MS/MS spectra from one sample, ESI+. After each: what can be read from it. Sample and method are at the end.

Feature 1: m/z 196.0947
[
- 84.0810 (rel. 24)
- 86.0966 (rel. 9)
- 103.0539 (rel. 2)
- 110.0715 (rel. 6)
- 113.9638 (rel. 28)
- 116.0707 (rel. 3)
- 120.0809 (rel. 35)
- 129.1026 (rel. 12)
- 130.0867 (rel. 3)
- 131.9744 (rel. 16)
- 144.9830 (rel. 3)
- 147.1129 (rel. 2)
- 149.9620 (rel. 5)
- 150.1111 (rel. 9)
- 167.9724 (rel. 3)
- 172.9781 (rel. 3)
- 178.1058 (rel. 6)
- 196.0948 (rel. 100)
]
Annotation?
Likely formula C8H15NO3 ([M+Na]+, ion C8H15NNaO3+). It comes off at 122 s.

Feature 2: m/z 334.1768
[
- 84.0446 (rel. 18) = C4H6NO+
- 86.0965 (rel. 41) = C5H12N+
- 120.0809 (rel. 26) = C8H10N+
- 130.0652 (rel. 52) = C9H8N+
- 132.0808 (rel. 19) = C9H10N+
- 141.1023 (rel. 70) = C7H13N2O+ loss of C10H11NO3
- 146.0600 (rel. 12) = C9H8NO+ loss of C8H16N2O3
- 150.0584 (rel. 15)
- 157.1337 (rel. 23) = C8H17N2O+ loss of C9H7NO3
- 169.0973 (rel. 49) = C8H13N2O2+ loss of C9H11NO2
- 185.1285 (rel. 14) = C9H17N2O2+ loss of C8H7NO2
- 187.1079 (rel. 19) = C8H15N2O3+ loss of C9H9NO
- 188.0707 (rel. 89) = C11H10NO2+ loss of C6H14N2O2
- 205.0974 (rel. 30) = C11H13N2O2+ loss of C6H11NO2
- 263.1393 (rel. 100) = C14H19N2O3+ loss of C3H5NO
- 270.1239 (rel. 45) = C15H16N3O2+ loss of C2H8O2
- 316.1294 (rel. 41)
- 334.1761 (rel. 24) = C17H24N3O4+ (precursor)
]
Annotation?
Tentatively Ala-Pro-Phe, CC(N)C(=O)N1CCCC1C(=O)NC(Cc1ccccc1)C(=O)O or a related isomer (C17H23N3O4, [M+H]+). (p = 0.56). It comes off at 121 s.
Ranked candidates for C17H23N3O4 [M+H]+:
- Ala-Pro-Phe, CC(N)C(=O)N1CCCC1C(=O)NC(Cc1ccccc1)C(=O)O: 0.56
- not listed: 0.44

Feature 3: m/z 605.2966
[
- 84.0445 (rel. 5) = C4H6NO+
- 84.0810 (rel. 30) = C5H10N+
- 86.0966 (rel. 100) = C5H12N+
- 102.0551 (rel. 15) = C4H8NO2+
- 129.1023 (rel. 37) = C6H13N2O+
- 130.0863 (rel. 15) = C6H12NO2+
- 147.1128 (rel. 14) = C6H15N2O2+
- 186.1239 (rel. 12) = C8H16N3O2+
- 187.1082 (rel. 5) = C8H15N2O3+
- 204.1345 (rel. 51) = C8H18N3O3+
- 243.1341 (rel. 4) = C11H19N2O4+
- 255.1162 (rel. 4)
- 273.1272 (rel. 18)
- 315.1665 (rel. 20)
- 333.1765 (rel. 7)
- 402.1710 (rel. 5) = C17H28N3O6S+
- 587.2866 (rel. 4) = C25H43N6O8S+ loss of H2O
- 605.2966 (rel. 97) = C25H45N6O9S+ (precursor)
]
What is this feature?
Likely formula C25H44N6O9S ([M+H]+, ion C25H45N6O9S+). Class: Polypeptides. (p = 0.81). It comes off at 127 s.

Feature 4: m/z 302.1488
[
- 84.0447 (rel. 3) = C4H6NO+
- 84.0810 (rel. 13) = C5H10N+
- 86.0966 (rel. 32) = C5H12N+
- 88.0395 (rel. 3) = C3H6NO2+
- 125.0711 (rel. 6) = C6H9N2O+ loss of C10H11NO2
- 129.1023 (rel. 15) = C6H13N2O+ loss of C10H7NO2
- 130.0865 (rel. 5) = C6H12NO2+ loss of C10H8N2O
- 132.1016 (rel. 4) = C6H14NO2+ loss of C10H6N2O
- 143.1179 (rel. 7) = C7H15N2O+ loss of C9H5NO2
- 146.0598 (rel. 4) = C9H8NO+ loss of C7H12N2O2
- 156.1132 (rel. 5) = C7H14N3O+ loss of C9H6O2
- 159.0921 (rel. 3) = C10H11N2+ loss of C6H9NO3
- 171.1131 (rel. 5) = C8H15N2O2+ loss of C8H5NO
- 172.1078 (rel. 7) = C7H14N3O2+ loss of C9H6O
- 188.0707 (rel. 41) = C11H10NO2+ loss of C5H10N2O
- 205.0973 (rel. 36) = C11H13N2O2+ loss of C5H7NO
- 256.1428 (rel. 4)
- 302.1501 (rel. 100) = C16H20N3O3+ (precursor)
]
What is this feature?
Likely formula C16H19N3O3 ([M+H]+, ion C16H20N3O3+). (p = 0.74). It comes off at 125 s.

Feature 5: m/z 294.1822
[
- 84.0810 (rel. 100) = C5H10N+
- 86.0966 (rel. 18) = C5H12N+
- 101.1074 (rel. 5) = C5H13N2+ loss of C10H11NO3
- 120.0808 (rel. 6) = C8H10N+ loss of C7H14N2O3
- 129.1023 (rel. 38) = C6H13N2O+ loss of C9H11NO2
- 130.0864 (rel. 7) = C6H12NO2+ loss of C9H12N2O
- 147.1130 (rel. 10) = C6H15N2O2+ loss of C9H9NO
- 230.0701 (rel. 5)
- 248.0807 (rel. 8)
- 277.1548 (rel. 11) = C15H21N2O3+ loss of NH3
- 294.1814 (rel. 20) = C15H24N3O3+ (precursor)
]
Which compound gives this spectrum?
Tentatively Lysylphenylalanine, NCCCCC(N)C(=O)NC(Cc1ccccc1)C(=O)O or a related isomer (C15H23N3O3, [M+H]+). Class: Carboxylic acids and derivatives. (p = 0.57). It comes off at 120 s.
Ranked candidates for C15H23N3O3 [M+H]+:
- Lysylphenylalanine, NCCCCC(N)C(=O)NC(Cc1ccccc1)C(=O)O: 0.57
- phenylalanyllysine, NCCCCC(NC(=O)C(N)Cc1ccccc1)C(=O)O: 0.06
- not listed: 0.37

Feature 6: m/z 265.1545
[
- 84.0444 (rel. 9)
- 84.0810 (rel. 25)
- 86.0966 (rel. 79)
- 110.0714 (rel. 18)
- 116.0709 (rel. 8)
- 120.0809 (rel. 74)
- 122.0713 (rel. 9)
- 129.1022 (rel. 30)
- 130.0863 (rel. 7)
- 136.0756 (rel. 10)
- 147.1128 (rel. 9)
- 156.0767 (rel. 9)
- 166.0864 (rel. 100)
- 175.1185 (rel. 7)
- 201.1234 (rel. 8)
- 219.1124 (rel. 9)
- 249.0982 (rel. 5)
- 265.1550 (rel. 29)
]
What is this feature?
Ranked ion formulas (unconfirmed): C14H21N2O3+ (76% of fragment height). Assuming C14H21N2O3+: fragment formulas: 219.1124 C12H15N2O2+, 201.1234 C9H17N2O3+, 166.0864 C9H12NO2+, 147.1128 C6H15N2O2+, 136.0756 C8H10NO+, 130.0863 C6H12NO2+, 129.1022 C6H13N2O+, 120.0809 C8H10N+, 116.0709 C5H10NO2+, 86.0966 C5H12N+, 84.0810 C5H10N+, 84.0444 C4H6NO+. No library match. It comes off at 120 s.

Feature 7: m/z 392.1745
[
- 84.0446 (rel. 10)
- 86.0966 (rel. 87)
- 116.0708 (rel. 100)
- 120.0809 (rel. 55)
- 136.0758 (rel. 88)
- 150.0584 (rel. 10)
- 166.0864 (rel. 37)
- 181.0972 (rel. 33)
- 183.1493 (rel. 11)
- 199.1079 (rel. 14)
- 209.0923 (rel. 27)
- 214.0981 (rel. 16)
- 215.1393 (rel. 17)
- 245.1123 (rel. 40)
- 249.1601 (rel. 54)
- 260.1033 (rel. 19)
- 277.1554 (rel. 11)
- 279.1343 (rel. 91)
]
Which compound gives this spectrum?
Low-mass fragments fit 120.0809 C8H10N+, 116.0708 C5H10NO2+, 86.0966 C5H12N+, 84.0446 C4H6NO+. Commonly read as 120.0809 (phenylalanine immonium), 86.0966 (leucine or isoleucine immonium), though other structures fit. Formula: undetermined. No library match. It comes off at 123 s.

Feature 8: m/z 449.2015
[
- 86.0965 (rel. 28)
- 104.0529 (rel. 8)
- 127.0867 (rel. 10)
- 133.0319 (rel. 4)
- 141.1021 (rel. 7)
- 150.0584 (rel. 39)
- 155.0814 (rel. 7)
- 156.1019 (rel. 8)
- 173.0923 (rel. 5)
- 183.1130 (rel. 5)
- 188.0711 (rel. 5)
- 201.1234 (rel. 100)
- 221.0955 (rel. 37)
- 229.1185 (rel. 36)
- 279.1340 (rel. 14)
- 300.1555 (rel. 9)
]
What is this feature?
Low-mass fragments fit 173.0923 C7H13N2O3+, 86.0965 C5H12N+. Commonly read as 86.0965 (leucine or isoleucine immonium), though other structures fit. Formula: undetermined. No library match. It comes off at 126 s.

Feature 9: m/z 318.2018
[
- 86.0966 (rel. 22) = C5H12N+
- 87.0554 (rel. 8) = C3H7N2O+
- 114.0913 (rel. 8) = C6H12NO+
- 132.1019 (rel. 7) = C6H14NO2+ loss of C8H14N2O3
- 159.1130 (rel. 100) = C7H15N2O2+ loss of C7H13NO3
- 173.1286 (rel. 15) = C8H17N2O2+ loss of C6H11NO3
- 187.1078 (rel. 28) = C8H15N2O3+ loss of C6H13NO2
- 201.1234 (rel. 7) = C9H17N2O3+ loss of C5H11NO2
- 205.1183 (rel. 6) = C8H17N2O4+ loss of C6H11NO
- 219.1340 (rel. 5) = C9H19N2O4+ loss of C5H9NO
]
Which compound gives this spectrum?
Likely formula C14H27N3O5 ([M+H]+, ion C14H28N3O5+). Class: Carboxylic acids and derivatives. (p = 0.97). It comes off at 119 s.
Ranked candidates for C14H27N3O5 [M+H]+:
- Ser-Val-Leu, CC(C)CC(NC(=O)C(NC(=O)C(N)CO)C(C)C)C(=O)O: 0.25
- Ser-Val-Ile, CCC(C)C(NC(=O)C(NC(=O)C(N)CO)C(C)C)C(=O)O: 0.12
- not listed: 0.63

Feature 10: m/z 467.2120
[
- 86.0966 (rel. 6) = C5H12N+
- 120.0809 (rel. 100) = C8H10N+
- 187.1078 (rel. 33) = C8H15N2O3+
- 207.1128 (rel. 4) = C11H15N2O2+
- 215.1029 (rel. 13) = C9H15N2O4+
- 235.1080 (rel. 5) = C12H15N2O3+
- 253.1185 (rel. 23) = C12H17N2O4+
- 281.1135 (rel. 7) = C13H17N2O5+ loss of C8H14N2O3
]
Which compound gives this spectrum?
Tentative composition C21H31N4O8+. This scan alone may not settle the call. (p = 0.67). It comes off at 122 s.

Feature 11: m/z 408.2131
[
- 86.0966 (rel. 84) = C5H12N+
- 120.0809 (rel. 100) = C8H10N+
- 148.0605 (rel. 13) = C5H10NO4+
- 233.1651 (rel. 63) = C14H21N2O+ loss of C6H9NO5
- 261.1606 (rel. 19) = C15H21N2O2+ loss of C5H9NO4
- 295.1290 (rel. 22) = C14H19N2O5+ loss of C6H11NO
]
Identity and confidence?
Likely formula C20H29N3O6 ([M+H]+, ion C20H30N3O6+). Class: Polypeptides. (p = 1.00). It comes off at 119 s.
Ranked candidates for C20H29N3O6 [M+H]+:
- Leu-Phe-Glu, CC(C)CC(N)C(=O)NC(Cc1ccccc1)C(=O)NC(CCC(=O)O)C(=O)O: 0.28
- Ile-Phe-Glu, CCC(C)C(N)C(=O)NC(Cc1ccccc1)C(=O)NC(CCC(=O)O)C(=O)O: 0.17
- not listed: 0.55

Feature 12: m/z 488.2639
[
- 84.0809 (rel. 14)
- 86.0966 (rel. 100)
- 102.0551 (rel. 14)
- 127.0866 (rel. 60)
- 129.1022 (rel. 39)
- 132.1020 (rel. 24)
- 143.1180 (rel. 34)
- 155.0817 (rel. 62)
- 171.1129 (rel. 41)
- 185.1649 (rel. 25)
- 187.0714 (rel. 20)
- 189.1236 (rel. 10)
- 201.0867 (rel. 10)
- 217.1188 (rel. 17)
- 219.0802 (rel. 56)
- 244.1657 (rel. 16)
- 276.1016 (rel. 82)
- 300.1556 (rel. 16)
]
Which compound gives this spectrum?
Low-mass fragments fit 102.0551 C4H8NO2+, 86.0966 C5H12N+, 84.0809 C5H10N+. Commonly read as 86.0966 (leucine or isoleucine immonium), though other structures fit. Formula: undetermined. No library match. It comes off at 117 s.

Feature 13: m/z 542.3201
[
- 86.0966 (rel. 20) = C5H12N+
- 141.1021 (rel. 8) = C7H13N2O+
- 169.0972 (rel. 7) = C8H13N2O2+
- 199.1807 (rel. 16) = C11H23N2O+
- 227.1757 (rel. 14) = C12H23N2O2+
- 245.1134 (rel. 100) = C10H17N2O5+
- 316.1506 (rel. 22) = C13H22N3O6+
]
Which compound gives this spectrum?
Tentative composition C25H44N5O8+. (p = 0.68). It comes off at 119 s.

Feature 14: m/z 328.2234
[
- 86.0966 (rel. 20) = C5H12N+
- 116.0707 (rel. 9) = C5H10NO2+
- 169.1337 (rel. 12) = C9H17N2O+ loss of C7H13NO3
- 183.1494 (rel. 16) = C10H19N2O+ loss of C6H11NO3
- 185.1649 (rel. 4) = C10H21N2O+ loss of C6H9NO3
- 197.1285 (rel. 8) = C10H17N2O2+ loss of C6H13NO2
- 211.1443 (rel. 14) = C11H19N2O2+ loss of C5H11NO2
- 215.1394 (rel. 100) = C10H19N2O3+ loss of C6H11NO
- 229.1550 (rel. 46) = C11H21N2O3+ loss of C5H9NO
- 328.2234 (rel. 25) = C16H30N3O4+ (precursor)
]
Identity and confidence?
Tentatively CCC(C)C(NC(=O)C1CCCN1C(=O)C(N)C(C)C)C(=O)O or a related isomer (C16H29N3O4, [M+H]+). (p = 0.52). It comes off at 124 s.
Ranked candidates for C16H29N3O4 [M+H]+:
- Ile-Pro-Val, CCC(C)C(N)C(=O)N1CCCC1C(=O)NC(C(=O)O)C(C)C: 0.28
- Leu-Pro-Val, CC(C)CC(N)C(=O)N1CCCC1C(=O)NC(C(=O)O)C(C)C: 0.14
- Diprotin B, CC(C)CC(NC(=O)C1CCCN1C(=O)C(N)C(C)C)C(=O)O: 0.08
- CCC(C)C(NC(=O)C1CCCN1C(=O)C(N)C(C)C)C(=O)O: 0.06
- not listed: 0.44

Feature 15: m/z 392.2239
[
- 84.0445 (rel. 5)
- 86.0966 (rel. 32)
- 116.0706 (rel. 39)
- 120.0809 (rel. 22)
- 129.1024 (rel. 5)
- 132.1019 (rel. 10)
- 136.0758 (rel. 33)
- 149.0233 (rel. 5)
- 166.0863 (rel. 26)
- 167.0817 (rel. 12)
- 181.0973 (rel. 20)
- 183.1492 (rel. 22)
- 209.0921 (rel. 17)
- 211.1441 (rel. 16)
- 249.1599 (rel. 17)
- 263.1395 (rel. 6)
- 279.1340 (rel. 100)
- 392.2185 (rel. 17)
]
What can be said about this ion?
Low-mass fragments fit 120.0809 C8H10N+, 116.0706 C5H10NO2+, 86.0966 C5H12N+, 84.0445 C4H6NO+. Commonly read as 120.0809 (phenylalanine immonium), 86.0966 (leucine or isoleucine immonium), though other structures fit. Formula: undetermined. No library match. It comes off at 128 s.

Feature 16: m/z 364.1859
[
- 86.0966 (rel. 8) = C5H12N+
- 120.0809 (rel. 18) = C8H10N+
- 127.0866 (rel. 5) = C6H11N2O+
- 138.0526 (rel. 8)
- 153.1024 (rel. 10) = C8H13N2O+
- 155.0815 (rel. 6) = C7H11N2O2+
- 166.0863 (rel. 14) = C9H12NO2+ loss of C9H14N2O3
- 171.1130 (rel. 47) = C8H15N2O2+ loss of C10H11NO3
- 199.1078 (rel. 34) = C9H15N2O3+ loss of C9H11NO2
- 217.1170 (rel. 7)
- 263.1393 (rel. 100) = C14H19N2O3+ loss of C4H7NO2
- 267.1681 (rel. 9)
- 364.1864 (rel. 30) = C18H26N3O5+ (precursor)
]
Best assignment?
Likely Thr-Pro-Phe, CC(O)C(N)C(=O)N1CCCC1C(=O)NC(Cc1ccccc1)C(=O)O or a close isomer (C18H25N3O5, [M+H]+). (p = 0.76). It comes off at 124 s.
Ranked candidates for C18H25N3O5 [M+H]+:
- Thr-Pro-Phe, CC(O)C(N)C(=O)N1CCCC1C(=O)NC(Cc1ccccc1)C(=O)O: 0.76
- not listed: 0.24

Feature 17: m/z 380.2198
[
- 86.0966 (rel. 90) = C5H12N+
- 120.0809 (rel. 100) = C8H10N+
- 136.0758 (rel. 15) = C8H10NO+
- 233.1653 (rel. 53) = C14H21N2O+ loss of C5H9NO4
- 235.1441 (rel. 11) = C13H19N2O2+ loss of C6H11NO3
- 249.1235 (rel. 19) = C13H17N2O3+ loss of C6H13NO2
- 261.1600 (rel. 15) = C15H21N2O2+ loss of C4H9NO3
- 263.1392 (rel. 4) = C14H19N2O3+ loss of C5H11NO2
- 267.1343 (rel. 13) = C13H19N2O4+ loss of C6H11NO
- 362.2081 (rel. 8) = C19H28N3O4+ loss of H2O
]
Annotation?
Tentatively Leu-Phe-Thr, CC(C)CC(N)C(=O)NC(Cc1ccccc1)C(=O)NC(C(=O)O)C(C)O or a related isomer (C19H29N3O5, [M+H]+). Class: Polypeptides. (p = 0.52). It comes off at 124 s.
Ranked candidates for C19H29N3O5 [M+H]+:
- Ile-Phe-Thr, CCC(C)C(N)C(=O)NC(Cc1ccccc1)C(=O)NC(C(=O)O)C(C)O: 0.22
- Leu-Phe-Thr, CC(C)CC(N)C(=O)NC(Cc1ccccc1)C(=O)NC(C(=O)O)C(C)O: 0.19
- not listed: 0.59

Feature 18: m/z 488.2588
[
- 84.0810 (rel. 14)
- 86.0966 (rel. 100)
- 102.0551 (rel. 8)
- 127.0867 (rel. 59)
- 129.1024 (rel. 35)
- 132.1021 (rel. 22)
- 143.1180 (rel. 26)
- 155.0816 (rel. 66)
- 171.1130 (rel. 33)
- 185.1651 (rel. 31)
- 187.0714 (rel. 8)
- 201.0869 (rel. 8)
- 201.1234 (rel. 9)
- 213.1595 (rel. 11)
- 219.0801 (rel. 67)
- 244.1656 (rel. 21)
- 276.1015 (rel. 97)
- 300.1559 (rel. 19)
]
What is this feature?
Low-mass fragments fit 102.0551 C4H8NO2+, 86.0966 C5H12N+, 84.0810 C5H10N+. Commonly read as 86.0966 (leucine or isoleucine immonium), though other structures fit. Ranked ion formulas (unconfirmed): C26H38N3O4S+ (100% of fragment height). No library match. It comes off at 118 s.

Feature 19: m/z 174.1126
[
- 86.0965 (rel. 100) = C5H12N+ loss of C3H4O3
- 128.1069 (rel. 24) = C7H14NO+ loss of CH2O2
- 132.1019 (rel. 31) = C6H14NO2+ loss of C2H2O
]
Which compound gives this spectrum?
Tentatively N-acetyl-l-leucine, CC(=O)NC(CC(C)C)C(=O)O or a related isomer (C8H15NO3, [M+H]+). Class: Carboxylic acids and derivatives. (p = 0.63). It comes off at 122 s.
Ranked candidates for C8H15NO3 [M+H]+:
- N-acetyl-l-leucine, CC(=O)NC(CC(C)C)C(=O)O: 0.63
- N-Acetyl-allo-isoleucine, CCC(C)C(NC(C)=O)C(=O)O: 0.06
- N-acetyl-d-norleucine, CCCCC(NC(C)=O)C(=O)O: 0.06
- not listed: 0.25

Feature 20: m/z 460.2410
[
- 84.0811 (rel. 7) = C5H10N+
- 86.0966 (rel. 62) = C5H12N+
- 87.1000 (rel. 7)
- 88.0394 (rel. 8) = C3H6NO2+
- 127.0868 (rel. 15) = C6H11N2O+
- 129.1025 (rel. 13) = C6H13N2O+
- 132.1022 (rel. 11) = C6H14NO2+
- 141.1024 (rel. 22) = C7H13N2O+
- 169.0972 (rel. 20) = C8H13N2O2+
- 186.1239 (rel. 100) = C8H16N3O2+
- 187.1070 (rel. 9)
- 201.1234 (rel. 11) = C9H17N2O3+
- 214.1187 (rel. 36) = C9H16N3O3+
- 228.1345 (rel. 7) = C10H18N3O3+
- 247.1290 (rel. 13) = C10H19N2O5+
- 329.1458 (rel. 9) = C13H21N4O6+ loss of C6H13NO2
- 329.1826 (rel. 5) = C14H25N4O5+ loss of C5H9NO3
- 356.1815 (rel. 6) = C16H26N3O6+ loss of C3H8N2O2
]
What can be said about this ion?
Tentative composition C19H34N5O8+. (p = 0.58). It comes off at 126 s.
Ranked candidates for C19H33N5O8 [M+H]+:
- CC(C)CC(NC(=O)C(CC(N)=O)NC(=O)C(N)C(C)C)C(=O)NC(CC(=O)O)C(=O)O: 0.15
- not listed: 0.85

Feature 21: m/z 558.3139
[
- 86.0966 (rel. 36) = C5H12N+
- 116.0706 (rel. 8) = C5H10NO2+
- 183.1128 (rel. 8) = C9H15N2O2+
- 183.1492 (rel. 8) = C10H19N2O+
- 199.1078 (rel. 6) = C9H15N2O3+
- 201.1235 (rel. 23) = C9H17N2O3+
- 211.1436 (rel. 5) = C11H19N2O2+
- 217.1186 (rel. 100) = C9H17N2O4+
- 229.1187 (rel. 17) = C10H17N2O4+
- 245.1131 (rel. 15) = C10H17N2O5+
- 330.2026 (rel. 7) = C15H28N3O5+
- 358.1969 (rel. 4) = C16H28N3O6+
]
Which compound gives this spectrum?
Likely formula C25H43N5O9 ([M+H]+, ion C25H44N5O9+). (p = 0.83). It comes off at 126 s.

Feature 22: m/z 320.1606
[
- 116.0707 (rel. 18) = C5H10NO2+
- 120.0809 (rel. 15) = C8H10N+
- 127.0867 (rel. 100) = C6H11N2O+ loss of C10H11NO3
- 155.0816 (rel. 52) = C7H11N2O2+ loss of C9H11NO2
- 166.0864 (rel. 4) = C9H12NO2+ loss of C7H10N2O2
- 177.1025 (rel. 7) = C10H13N2O+ loss of C6H9NO3
- 263.1392 (rel. 19) = C14H19N2O3+ loss of C2H3NO
- 320.1606 (rel. 9) = C16H22N3O4+ (precursor)
]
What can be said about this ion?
Likely Gly-Pro-Phe, NCC(=O)N1CCCC1C(=O)NC(Cc1ccccc1)C(=O)O or a close isomer (C16H21N3O4, [M+H]+). (p = 0.73). It comes off at 124 s.
Ranked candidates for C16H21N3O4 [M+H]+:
- Gly-Pro-Phe, NCC(=O)N1CCCC1C(=O)NC(Cc1ccccc1)C(=O)O: 0.73
- not listed: 0.27

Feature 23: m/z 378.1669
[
- 86.0966 (rel. 12) = C5H12N+
- 88.0395 (rel. 12) = C3H6NO2+
- 120.0809 (rel. 40) = C8H10N+
- 125.0710 (rel. 13) = C6H9N2O+
- 150.0585 (rel. 6)
- 166.0864 (rel. 18) = C9H12NO2+
- 167.0818 (rel. 15) = C8H11N2O2+
- 171.0766 (rel. 11) = C7H11N2O3+
- 185.0922 (rel. 100) = C8H13N2O3+ loss of C10H11NO3
- 196.0607 (rel. 10) = C9H10NO4+ loss of C9H14N2O2
- 201.1234 (rel. 24) = C9H17N2O3+ loss of C9H7NO3
- 213.0871 (rel. 38) = C9H13N2O4+ loss of C9H11NO2
- 219.0799 (rel. 6) = C16H11O+ loss of C2H13N3O5
- 263.1393 (rel. 58) = C14H19N2O3+ loss of C4H5NO3
- 301.1182 (rel. 22) = C16H17N2O4+ loss of C2H7NO2
- 343.1289 (rel. 18) = C18H19N2O5+ loss of H2O + NH3
- 360.1549 (rel. 6) = C18H22N3O5+ loss of H2O
- 378.1662 (rel. 17) = C18H24N3O6+ (precursor)
]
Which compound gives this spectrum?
Tentatively Asp-Pro-Phe, NC(CC(=O)O)C(=O)N1CCCC1C(=O)NC(Cc1ccccc1)C(=O)O or a related isomer (C18H23N3O6, [M+H]+). Class: Polypeptides. (p = 0.54). It comes off at 125 s.
Ranked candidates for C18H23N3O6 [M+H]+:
- Asp-Pro-Phe, NC(CC(=O)O)C(=O)N1CCCC1C(=O)NC(Cc1ccccc1)C(=O)O: 0.54
- not listed: 0.46

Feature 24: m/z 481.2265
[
- 86.0966 (rel. 20) = C5H12N+
- 120.0809 (rel. 100) = C8H10N+
- 136.0757 (rel. 7) = C8H10NO+
- 148.0605 (rel. 15) = C5H10NO4+
- 157.1336 (rel. 14) = C8H17N2O+
- 159.1130 (rel. 10) = C7H15N2O2+
- 182.0813 (rel. 6) = C9H12NO3+
- 185.1289 (rel. 5) = C9H17N2O2+
- 187.1080 (rel. 6) = C8H15N2O3+
- 207.1130 (rel. 20) = C11H15N2O2+
- 235.1076 (rel. 10) = C12H15N2O3+
- 247.1109 (rel. 9)
- 295.1292 (rel. 33) = C14H19N2O5+ loss of C8H14N2O3
- 297.1080 (rel. 7) = C13H17N2O6+ loss of C9H16N2O2
- 300.1562 (rel. 4) = C13H22N3O5+ loss of C9H11NO3
- 316.1666 (rel. 6) = C17H22N3O3+ loss of C5H11NO5
- 481.2195 (rel. 6)
]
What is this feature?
Tentative composition C22H33N4O8+. This scan alone may not settle the call. (p = 0.69). It comes off at 125 s.

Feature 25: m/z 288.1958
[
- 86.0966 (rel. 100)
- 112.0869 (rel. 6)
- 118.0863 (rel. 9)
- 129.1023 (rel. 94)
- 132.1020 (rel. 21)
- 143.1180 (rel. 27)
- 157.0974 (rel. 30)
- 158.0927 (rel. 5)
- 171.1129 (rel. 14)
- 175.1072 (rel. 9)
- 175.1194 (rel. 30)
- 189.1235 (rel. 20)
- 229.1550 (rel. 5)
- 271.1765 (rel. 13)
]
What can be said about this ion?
Low-mass fragments fit 118.0863 C5H12NO2+, 112.0869 C5H10N3+, 86.0966 C5H12N+. Commonly read as 86.0966 (leucine or isoleucine immonium), though other structures fit. Formula: undetermined. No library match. It comes off at 117 s.

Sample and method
Organism or sample type: Bacillus subtilis
MS platform: Q Exactive
Preparation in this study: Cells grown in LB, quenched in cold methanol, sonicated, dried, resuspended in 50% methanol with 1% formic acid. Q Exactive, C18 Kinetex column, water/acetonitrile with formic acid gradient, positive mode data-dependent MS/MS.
Project: Bacillus-Fungus interaction IV
Repository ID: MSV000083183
